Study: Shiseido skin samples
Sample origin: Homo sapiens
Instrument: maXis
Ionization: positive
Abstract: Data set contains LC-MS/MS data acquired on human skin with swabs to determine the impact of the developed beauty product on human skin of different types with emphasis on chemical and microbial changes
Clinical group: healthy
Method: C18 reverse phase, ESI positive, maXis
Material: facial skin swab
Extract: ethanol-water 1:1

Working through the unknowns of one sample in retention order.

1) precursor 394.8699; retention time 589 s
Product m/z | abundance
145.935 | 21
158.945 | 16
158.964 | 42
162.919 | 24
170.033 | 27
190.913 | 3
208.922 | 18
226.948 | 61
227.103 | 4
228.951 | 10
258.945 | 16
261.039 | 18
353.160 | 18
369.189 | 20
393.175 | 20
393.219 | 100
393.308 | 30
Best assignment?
Reads as inorganic or metal-containing ion. A better scan would help confirm this. (p = 0.77)

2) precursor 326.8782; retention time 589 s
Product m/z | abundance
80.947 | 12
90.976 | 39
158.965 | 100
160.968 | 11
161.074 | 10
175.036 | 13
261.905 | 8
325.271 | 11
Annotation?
Reads as salt cluster ion (C2H4O4Cl2F3Na3K+). A better scan would help confirm this. (p = 0.94)

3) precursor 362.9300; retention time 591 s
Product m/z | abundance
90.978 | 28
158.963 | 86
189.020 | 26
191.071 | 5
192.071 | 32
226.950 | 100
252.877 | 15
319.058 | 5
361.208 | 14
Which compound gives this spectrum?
Reads as inorganic or metal-containing ion. A better scan would help confirm this. (p = 0.74)

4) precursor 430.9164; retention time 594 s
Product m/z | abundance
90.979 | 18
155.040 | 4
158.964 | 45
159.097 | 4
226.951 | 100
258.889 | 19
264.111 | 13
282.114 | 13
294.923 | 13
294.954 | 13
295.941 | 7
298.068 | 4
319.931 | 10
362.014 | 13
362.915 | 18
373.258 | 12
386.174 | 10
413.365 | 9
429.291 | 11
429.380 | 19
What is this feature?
Reads as inorganic or metal-containing ion. A better scan would help confirm this. (p = 0.61)

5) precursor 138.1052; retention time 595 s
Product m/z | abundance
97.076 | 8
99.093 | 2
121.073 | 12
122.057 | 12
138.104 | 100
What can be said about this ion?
Best ion formula, uncertain: C7H12N3+.

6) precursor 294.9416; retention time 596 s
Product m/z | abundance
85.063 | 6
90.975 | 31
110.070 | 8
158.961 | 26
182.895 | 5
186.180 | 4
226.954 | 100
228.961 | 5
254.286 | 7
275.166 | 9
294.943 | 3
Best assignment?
Reads as salt cluster ion (C4O4F6Na3+). (p = 0.97)

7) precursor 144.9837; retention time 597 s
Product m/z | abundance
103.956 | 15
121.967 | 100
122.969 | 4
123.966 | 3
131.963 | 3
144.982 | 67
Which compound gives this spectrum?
Best ion formula, uncertain: C5H2N2NaS+. A better scan would help confirm this. Some main peaks are unassigned, so the spectrum may be mixed.

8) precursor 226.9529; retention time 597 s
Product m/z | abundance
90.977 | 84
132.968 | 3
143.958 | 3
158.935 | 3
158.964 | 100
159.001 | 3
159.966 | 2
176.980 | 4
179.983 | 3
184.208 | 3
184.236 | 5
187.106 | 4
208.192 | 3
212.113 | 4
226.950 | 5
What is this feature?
Reads as salt cluster ion (C3HO4F3Na3+). (p = 0.97)

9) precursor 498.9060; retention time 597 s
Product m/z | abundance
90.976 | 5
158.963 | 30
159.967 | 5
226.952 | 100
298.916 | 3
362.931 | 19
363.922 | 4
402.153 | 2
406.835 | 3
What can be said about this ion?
Reads as inorganic or metal-containing ion. (p = 0.80)

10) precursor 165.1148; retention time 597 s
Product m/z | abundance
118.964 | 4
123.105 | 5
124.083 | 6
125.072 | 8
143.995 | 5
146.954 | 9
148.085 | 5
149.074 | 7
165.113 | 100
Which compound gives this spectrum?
Best ion formula, uncertain: C8H13N4+. A better scan would help confirm this.

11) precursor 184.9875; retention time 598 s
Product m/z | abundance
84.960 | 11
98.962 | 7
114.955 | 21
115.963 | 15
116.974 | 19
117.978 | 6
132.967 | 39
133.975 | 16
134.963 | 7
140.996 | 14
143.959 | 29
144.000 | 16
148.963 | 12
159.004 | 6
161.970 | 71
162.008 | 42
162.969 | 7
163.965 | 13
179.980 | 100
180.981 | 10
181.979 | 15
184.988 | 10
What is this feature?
Reads as inorganic or metal-containing ion. (p = 0.80)

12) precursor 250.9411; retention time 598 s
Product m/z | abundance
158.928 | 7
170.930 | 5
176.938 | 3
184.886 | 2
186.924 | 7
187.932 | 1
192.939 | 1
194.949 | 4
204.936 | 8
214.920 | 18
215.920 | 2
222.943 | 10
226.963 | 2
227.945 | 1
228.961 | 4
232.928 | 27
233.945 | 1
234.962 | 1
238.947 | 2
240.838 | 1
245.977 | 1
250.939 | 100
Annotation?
Reads as inorganic or metal-containing ion. (p = 0.80)

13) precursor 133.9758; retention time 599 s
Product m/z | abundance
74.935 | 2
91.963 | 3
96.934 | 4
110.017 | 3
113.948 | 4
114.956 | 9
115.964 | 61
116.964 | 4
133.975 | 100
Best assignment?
Reads as inorganic or metal-containing ion. A better scan would help confirm this. (p = 0.72)

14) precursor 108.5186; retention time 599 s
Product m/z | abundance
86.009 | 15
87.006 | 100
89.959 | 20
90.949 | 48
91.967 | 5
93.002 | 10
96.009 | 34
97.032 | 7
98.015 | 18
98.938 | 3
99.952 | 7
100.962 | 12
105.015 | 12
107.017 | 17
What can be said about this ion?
Formula: undetermined. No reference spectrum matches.

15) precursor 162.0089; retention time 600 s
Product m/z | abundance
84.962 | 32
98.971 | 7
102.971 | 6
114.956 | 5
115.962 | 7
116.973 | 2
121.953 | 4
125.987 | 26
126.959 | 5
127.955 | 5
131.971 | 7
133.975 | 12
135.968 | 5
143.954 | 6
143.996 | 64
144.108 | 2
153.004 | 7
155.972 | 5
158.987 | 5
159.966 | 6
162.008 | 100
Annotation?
Reads as inorganic or metal-containing ion. A better scan would help confirm this. (p = 0.65)
